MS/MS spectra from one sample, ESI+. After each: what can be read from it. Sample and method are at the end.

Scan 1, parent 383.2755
55.055: 3% (C4H7+), 57.070: 9% (C4H9+), 67.054: 7% (C5H7+), 69.070: 8% (C5H9+), 71.086: 7% (C5H11+), 79.054: 2% (C6H7+), 81.070: 14% (C6H9+), 83.085: 7% (C6H11+), 85.065: 2% (C5H9O+), 85.101: 2% (C6H13+), 93.070: 5% (C7H9+), 95.086: 13% (C7H11+), 97.101: 3% (C7H13+), 105.069: 2% (C8H9+), 107.086: 8% (C8H11+), 109.101: 12% (C8H13+), 111.080: 2% (C7H11O+), 111.116: 2% (C8H15+), 119.086: 5% (C9H11+), 121.065: 2% (C8H9O+), 121.101: 5%, 123.117: 3% (C9H15+), 133.101: 3%, 135.116: 5% (C10H15+), 145.101: 6% (C11H13+), 147.117: 5% (C11H15+), 149.132: 3% (C11H17+), 157.101: 2% (C12H13+), 159.117: 4% (C12H15+), 161.132: 3% (C12H17+), 173.132: 2%, 175.147: 2%, 189.162: 2%, 201.164: 2% (C15H21+), 365.319: 2%, 383.277: 100% (precursor)
Assignment: Best ion formula, uncertain: C20H40NaO5+. Another ion of the same compound would help confirm this. (p = 0.69). Elutes at 456 s.

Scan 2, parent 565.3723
55.055: 3% (C4H7+), 57.070: 7% (C4H9+), 67.054: 6% (C5H7+), 69.034: 3% (C4H5O+), 69.070: 5% (C5H9+), 71.050: 2% (C4H7O+), 71.086: 13% (C5H11+), 79.054: 3% (C6H7+), 81.070: 12% (C6H9+), 83.086: 4% (C6H11+), 89.060: 13%, 93.070: 4% (C7H9+), 95.086: 12% (C7H11+), 97.101: 7% (C7H13+), 99.045: 3% (C5H7O2+), 109.065: 4% (C7H9O+), 109.101: 13% (C8H13+), 111.044: 3% (C6H7O2+), 119.086: 5% (C9H11+), 121.101: 6%, 125.096: 4%, 135.117: 3% (C10H15+), 146.983: 3%, 167.107: 4% (C10H15O2+), 199.113: 3% (C14H15O+), 267.121: 3%, 321.242: 5% (C20H33O3+), 477.755: 4%, 565.372: 100% (precursor)
Assignment: Best ion formula, uncertain: C32H53O8+. This scan alone may not settle the call. (p = 0.74). Elutes at 456 s.

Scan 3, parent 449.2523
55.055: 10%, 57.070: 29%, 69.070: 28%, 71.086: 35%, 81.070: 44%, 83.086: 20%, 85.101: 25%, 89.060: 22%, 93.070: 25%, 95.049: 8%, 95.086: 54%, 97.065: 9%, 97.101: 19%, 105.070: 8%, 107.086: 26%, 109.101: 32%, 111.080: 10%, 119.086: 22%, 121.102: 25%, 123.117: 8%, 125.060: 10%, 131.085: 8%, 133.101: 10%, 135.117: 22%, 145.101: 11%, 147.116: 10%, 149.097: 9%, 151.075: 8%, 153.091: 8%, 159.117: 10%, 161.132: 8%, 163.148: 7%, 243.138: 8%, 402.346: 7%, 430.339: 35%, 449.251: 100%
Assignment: Small ions: 163.148 C12H19+, 161.132 C12H17+, 159.117 C12H15+, 149.097 C10H13O+, 147.116 C11H15+, 145.101 C11H13+, 135.117 C10H15+, 131.085 C10H11+, 125.060 C7H9O2+, 123.117 C9H15+, 119.086 C9H11+, 109.101 C8H13+, 107.086 C8H11+, 105.070 C8H9+, 97.101 C7H13+, 97.065 C6H9O+, 95.086 C7H11+, 95.049 C6H7O+, 93.070 C7H9+, 89.060 C4H9O2+, 85.101 C6H13+, 83.086 C6H11+, 81.070 C6H9+, 71.086 C5H11+, 69.070 C5H9+, 57.070 C4H9+, 55.055 C4H7+. Often a marker: 89.060 (polyethylene glycol unit); isomers are possible. Elutes at 457 s.

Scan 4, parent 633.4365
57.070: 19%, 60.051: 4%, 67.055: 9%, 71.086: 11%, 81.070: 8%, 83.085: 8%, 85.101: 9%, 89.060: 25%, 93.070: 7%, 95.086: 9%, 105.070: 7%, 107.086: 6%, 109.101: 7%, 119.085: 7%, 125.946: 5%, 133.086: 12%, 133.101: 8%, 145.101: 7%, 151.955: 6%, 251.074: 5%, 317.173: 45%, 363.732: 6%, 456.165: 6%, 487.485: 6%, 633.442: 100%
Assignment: Small ions: 145.101 C11H13+, 119.085 C9H11+, 109.101 C8H13+, 107.086 C8H11+, 105.070 C8H9+, 95.086 C7H11+, 93.070 C7H9+, 89.060 C4H9O2+, 85.101 C6H13+, 83.085 C6H11+, 81.070 C6H9+, 71.086 C5H11+, 67.055 C5H7+, 57.070 C4H9+. Often a marker: 89.060 (polyethylene glycol unit); isomers are possible. Elutes at 458 s.

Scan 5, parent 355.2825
55.055: 2% (C4H7+), 57.070: 5% (C4H9+), 60.045: 2%, 67.055: 2% (C5H7+), 69.070: 5% (C5H9+), 71.050: 12% (C4H7O+), 71.086: 3% (C5H11+), 81.070: 6% (C6H9+), 83.086: 6% (C6H11+), 95.086: 7% (C7H11+), 97.101: 4% (C7H13+), 107.086: 4% (C8H11+), 109.101: 6% (C8H13+), 111.117: 2% (C8H15+), 121.101: 2%, 123.081: 3% (C8H11O+), 123.117: 2% (C9H15+), 125.096: 10%, 135.081: 2% (C9H11O+), 135.117: 2% (C10H15+), 137.133: 3% (C10H17+), 147.117: 1% (C11H15+), 151.076: 12% (C9H11O2+), 161.096: 2% (C11H13O+), 175.112: 2% (C12H15O+), 179.070: 11%, 189.128: 2% (C13H17O+), 191.106: 2% (C12H15O2+), 197.081: 7%, 203.107: 16%, 207.066: 3%, 217.123: 16%, 225.076: 16%, 231.138: 3%, 312.291: 4%, 355.286: 100% (precursor)
Assignment: Composition C21H39O4+; not identified further. (p = 0.92). Elutes at 458 s.

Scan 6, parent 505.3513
55.055: 6% (C4H7+), 57.070: 24% (C4H9+), 67.055: 12% (C5H7+), 69.070: 10% (C5H9+), 71.086: 12% (C5H11+), 79.054: 8% (C6H7+), 81.070: 39% (C6H9+), 83.049: 8% (C5H7O+), 83.086: 8% (C6H11+), 85.101: 7% (C6H13+), 89.060: 13%, 93.070: 27% (C7H9+), 95.086: 33% (C7H11+), 97.065: 7% (C6H9O+), 107.086: 10% (C8H11+), 109.065: 6% (C7H9O+), 109.101: 14% (C8H13+), 111.081: 7% (C7H11O+), 119.086: 9% (C9H11+), 121.102: 6%, 123.081: 7% (C8H11O+), 123.117: 11% (C9H15+), 125.096: 8%, 133.101: 7%, 147.117: 6% (C11H15+), 149.060: 9% (C9H9O2+), 153.091: 6% (C9H13O2+), 170.830: 6%, 200.826: 5%, 233.116: 10%, 259.168: 8%, 302.333: 6%, 505.354: 100% (precursor)
Assignment: Best ion formula, uncertain: C30H49O6+. (p = 0.83). Elutes at 459 s.

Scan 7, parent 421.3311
55.055: 4% (C4H7+), 57.070: 44% (C4H9+), 67.055: 9% (C5H7+), 69.070: 13% (C5H9+), 71.086: 38% (C5H11+), 79.054: 4% (C6H7+), 81.070: 21% (C6H9+), 83.086: 11% (C6H11+), 85.101: 22% (C6H13+), 89.060: 100%, 93.070: 9% (C7H9+), 95.086: 18% (C7H11+), 97.101: 4% (C7H13+), 105.070: 8% (C8H9+), 107.086: 11% (C8H11+), 109.101: 13% (C8H13+), 111.117: 4%, 119.086: 7% (C9H11+), 121.101: 10%, 123.117: 10% (C9H15+), 131.086: 4%, 133.086: 55%, 133.101: 10%, 135.117: 4%, 137.133: 4%, 145.101: 4%, 147.117: 7% (C11H15+), 155.011: 4%, 159.117: 7% (C12H15+), 171.117: 4%, 177.112: 9%, 239.149: 13%, 274.259: 3%, 293.248: 14% (C19H33O2+), 375.328: 17% (C25H43O2+ loss of CH2O2), 403.319: 35% (C26H43O3+ loss of H2O)
Assignment: Best ion formula, uncertain: C26H45O4+. (p = 0.87). Elutes at 459 s.

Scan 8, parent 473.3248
57.070: 17% (C4H9+), 67.054: 3% (C5H7+), 69.070: 11% (C5H9+), 71.086: 5% (C5H11+), 79.055: 4% (C6H7+), 81.070: 10% (C6H9+), 83.086: 5% (C6H11+), 85.101: 3% (C6H13+), 93.070: 8% (C7H9+), 95.086: 21% (C7H11+), 99.081: 3% (C6H11O+), 105.070: 3% (C8H9+), 107.086: 23% (C8H11+), 109.101: 11% (C8H13+), 113.023: 9% (C5H5O3+), 119.086: 4% (C9H11+), 121.101: 10%, 131.086: 4% (C10H11+), 133.101: 12%, 135.117: 5% (C10H15+), 145.101: 4% (C11H13+), 147.117: 5% (C11H15+), 149.097: 3% (C10H13O+), 149.132: 5% (C11H17+), 157.102: 3% (C12H13+), 161.096: 4% (C11H13O+), 161.133: 4% (C12H17+), 167.107: 10% (C10H15O2+), 169.087: 4% (C9H13O3+), 173.133: 3% (C13H17+), 183.118: 3% (C14H15+), 191.179: 4% (C14H23+), 444.862: 3%, 447.348: 3%, 454.341: 10%, 473.324: 100% (precursor)
Assignment: Best ion formula, uncertain: C27H46NaO5+. (p = 0.59). Elutes at 460 s.

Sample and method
Organism or sample type: Homo sapiens
Acquired on: Q Exactive
Sample: extract: 90% methanol; method: C18 RP-UHPLC Q Exactive positive; material: feces; swab type: S3
Dataset: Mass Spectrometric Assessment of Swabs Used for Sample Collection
